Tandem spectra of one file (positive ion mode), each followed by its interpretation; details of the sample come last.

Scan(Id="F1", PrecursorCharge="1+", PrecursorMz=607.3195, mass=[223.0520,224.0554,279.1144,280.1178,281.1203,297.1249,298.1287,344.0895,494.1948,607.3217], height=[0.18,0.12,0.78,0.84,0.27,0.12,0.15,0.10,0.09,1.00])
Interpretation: Tentative composition C33H51O6P2+. The selected precursor is its M+2 isotope peak. Observed at 57.8 min.

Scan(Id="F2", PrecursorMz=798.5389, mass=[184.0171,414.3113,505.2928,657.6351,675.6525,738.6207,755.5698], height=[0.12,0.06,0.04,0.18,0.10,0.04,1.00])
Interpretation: Ion formula C45H78NNaO7P+; adduct and structure open. A better scan would help confirm this. Observed at 57.7 min.

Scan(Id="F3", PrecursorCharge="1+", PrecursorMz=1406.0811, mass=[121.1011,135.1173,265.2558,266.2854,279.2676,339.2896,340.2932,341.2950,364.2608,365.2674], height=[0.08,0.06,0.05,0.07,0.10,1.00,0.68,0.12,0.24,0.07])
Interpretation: Small ions: 135.1173 C10H15+, 121.1011 C9H13+. No formula scored well. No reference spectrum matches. Observed at 57.7 min.

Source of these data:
Organism or sample type: Homo sapiens
MS platform: LTQ Orbitrap Velos
Study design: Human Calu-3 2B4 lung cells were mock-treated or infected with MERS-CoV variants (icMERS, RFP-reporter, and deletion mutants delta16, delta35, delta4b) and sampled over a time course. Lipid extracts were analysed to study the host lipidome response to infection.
Time: 18 hours
Material: Calu-3 2B4 cells
Method: lipidomics, positive mode
Treatment: MERS-CoV delta4b mutant infection
Title: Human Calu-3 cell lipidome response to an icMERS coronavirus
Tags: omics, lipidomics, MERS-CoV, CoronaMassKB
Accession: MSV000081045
